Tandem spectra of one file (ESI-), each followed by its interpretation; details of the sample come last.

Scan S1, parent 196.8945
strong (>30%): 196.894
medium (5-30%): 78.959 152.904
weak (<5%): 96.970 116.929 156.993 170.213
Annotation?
Likely inorganic or metal-containing ion. Retention 578 s. Energy setting: 30.

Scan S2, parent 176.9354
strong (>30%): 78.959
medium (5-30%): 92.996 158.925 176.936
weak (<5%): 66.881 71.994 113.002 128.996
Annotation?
Likely inorganic or metal-containing ion. Retention 581 s. Energy setting: 30.

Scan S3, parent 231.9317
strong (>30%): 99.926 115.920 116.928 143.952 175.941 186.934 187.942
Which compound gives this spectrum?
Likely inorganic or metal-containing ion. Retention 577 s. Energy setting: 30.

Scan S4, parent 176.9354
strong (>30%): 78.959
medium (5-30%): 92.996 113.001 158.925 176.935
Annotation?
Likely inorganic or metal-containing ion. Retention 585 s. Energy setting: 30.

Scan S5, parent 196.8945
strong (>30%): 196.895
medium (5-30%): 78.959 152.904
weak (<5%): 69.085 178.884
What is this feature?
Likely inorganic or metal-containing ion. This scan alone may not settle the call. Retention 582 s. Energy setting: 30.

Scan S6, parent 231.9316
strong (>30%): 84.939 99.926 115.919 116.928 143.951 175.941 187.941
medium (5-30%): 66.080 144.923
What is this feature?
Likely inorganic or metal-containing ion. Retention 581 s. Energy setting: 30.

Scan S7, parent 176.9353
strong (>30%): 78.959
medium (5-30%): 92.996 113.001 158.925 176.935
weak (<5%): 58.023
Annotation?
Likely inorganic or metal-containing ion. Retention 576 s. Energy setting: 30.

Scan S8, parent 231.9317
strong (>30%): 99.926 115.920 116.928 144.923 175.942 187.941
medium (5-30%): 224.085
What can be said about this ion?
Likely inorganic or metal-containing ion. Retention 585 s. Energy setting: 30.

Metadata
MS platform: Thermo Q Exactive HF hybrid Orbitrap
Study design: HEK293T cells transfected with GFP or SCCPDH-Myc were treated with DMSO or the CF corrector VX-445 to probe the off-target SCCPDH. Untargeted metabolomics tests whether SCCPDH overexpression alters amino acid metabolism and whether VX-445 gives opposite changes.
This injection: run type: pooled QC; chromatography: HILIC; XBridge BEH Amide (100 x 2.1mm,2.5um); material: HEK cells
Title: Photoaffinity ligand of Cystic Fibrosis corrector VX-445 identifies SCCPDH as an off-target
